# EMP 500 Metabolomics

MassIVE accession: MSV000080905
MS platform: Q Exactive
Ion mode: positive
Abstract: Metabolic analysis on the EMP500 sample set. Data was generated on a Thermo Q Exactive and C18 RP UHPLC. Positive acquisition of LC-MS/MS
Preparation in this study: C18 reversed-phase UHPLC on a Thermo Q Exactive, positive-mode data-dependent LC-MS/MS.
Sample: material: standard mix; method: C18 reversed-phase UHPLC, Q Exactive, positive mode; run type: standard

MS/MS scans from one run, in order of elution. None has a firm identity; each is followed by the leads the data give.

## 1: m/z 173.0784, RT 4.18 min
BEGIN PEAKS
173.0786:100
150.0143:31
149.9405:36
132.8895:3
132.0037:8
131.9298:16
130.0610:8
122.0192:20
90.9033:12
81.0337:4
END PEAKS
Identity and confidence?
Ion formula probably C6H14NaO4+. A better scan would help confirm this. Much of the strong signal is not assigned to this ion.

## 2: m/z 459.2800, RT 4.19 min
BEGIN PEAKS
447.3449:4
177.1120:12 "C8H17O4+"
133.0859:58
107.0700:3
89.0598:100 "C4H9O2+"
87.0443:7 "C4H7O2+"
80.9480:4
73.0287:14 "C3H5O2+"
END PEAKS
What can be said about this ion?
Tentatively decaethylene glycol, OCCOCCOCCOCCOCCOCCOCCOCCOCCOCCO (C20H42O11, [M+H]+). Class: Organooxygen compounds.
Candidates for C20H42O11 [M+H]+, with the chance of each: decaethylene glycol, OCCOCCOCCOCCOCCOCCOCCOCCOCCOCCO, p=0.67 | something else, p=0.33

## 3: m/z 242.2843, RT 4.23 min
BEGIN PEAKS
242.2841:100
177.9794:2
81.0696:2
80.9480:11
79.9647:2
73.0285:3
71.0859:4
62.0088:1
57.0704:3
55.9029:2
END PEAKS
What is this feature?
Ion formula C16H36N+; adduct and structure open.

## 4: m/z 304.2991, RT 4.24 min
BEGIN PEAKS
304.2991:100 "precursor"
213.2406:1
212.2374:29 "C14H30N+ (C7H8 lost)"
92.0575:2
91.0542:57 "C7H7+"
58.0656:20 "C3H8N+"
END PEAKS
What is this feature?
[M]+ of C21H38N; probably Benzododecinium, CCCCCCCCCCCC[N+](C)(C)Cc1ccccc1 or a near isomer. Class: Benzene and substituted derivatives.
Candidates for C21H38N [M]+, with the chance of each: Benzododecinium, CCCCCCCCCCCC[N+](C)(C)Cc1ccccc1, p=0.70 | something else, p=0.30

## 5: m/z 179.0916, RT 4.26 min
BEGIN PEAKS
155.9748:4
119.0489:6
116.0021:11
97.9913:12
89.0598:7 "C4H9O2+ (C3H6O3 lost)"
85.0285:3
73.0287:100 "C3H5O2+ (C4H10O3 lost)"
56.9653:27
END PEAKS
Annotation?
Ion formula probably C7H15O5+.
Candidates for C7H14O5 [M+H]+, with the chance of each: 2-[2-(2-hydroxyethoxy)ethoxy]ethyl formate, O=COCCOCCOCCO, p=0.40 | something else, p=0.60

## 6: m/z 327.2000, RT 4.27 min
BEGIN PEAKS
327.2025:4 "precursor"
283.1747:12 "C12H27O7+ (C2H4O lost)"
239.1499:2
177.1124:10 "C8H17O4+ (*CCOCCOCCOCCO)"
133.0860:57
98.9841:2
89.0598:100 "C4H9O2+ (*CCOCCO)"
87.0441:8 "C4H7O2+"
80.9480:7
73.0287:19 "C3H5O2+"
END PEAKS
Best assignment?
Likely heptaethylene glycol, OCCOCCOCCOCCOCCOCCOCCO (C14H30O8, [M+H]+). Class: Organooxygen compounds.
Candidates for C14H30O8 [M+H]+, with the chance of each: heptaethylene glycol, OCCOCCOCCOCCOCCOCCOCCO, p=0.74 | something else, p=0.26

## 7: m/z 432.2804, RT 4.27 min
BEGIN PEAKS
415.2539:17 "C18H39O10+ (NH3 lost)"
177.1120:14 "C8H17O4+ (*CCOCCOCCOCCO)"
133.0859:64
89.0598:100 "C4H9O2+ (*CCOCCO)"
87.0441:6 "C4H7O2+"
82.9451:6
80.9480:12
END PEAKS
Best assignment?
Likely Nonaethylene glycol, OCCOCCOCCOCCOCCOCCOCCOCCOCCO (C18H38O10, [M+NH4]+). Class: Organooxygen compounds.
Candidates for C18H38O10 [M+NH4]+, with the chance of each: Nonaethylene glycol, OCCOCCOCCOCCOCCOCCOCCOCCOCCO, p=0.87 | something else, p=0.13

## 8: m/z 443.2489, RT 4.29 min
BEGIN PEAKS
177.1132:9
133.0859:39
89.0598:75 "C4H9O2+"
87.0445:3
82.9452:3
80.9480:11
73.0287:100 "C3H5O2+"
END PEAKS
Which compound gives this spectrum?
Ion C19H39O11+, likely [M+H]+ of C19H38O11; structure open.
Candidates for C19H38O11 [M+H]+, with the chance of each: O=COCCOCCOCCOCCOCCOCCOCCOCCOCCO (in silico), p=0.17 | O=C(O)CCOCCOCCOCCOCCOCCOCCOCCOCCO, p=0.05 | something else, p=0.78
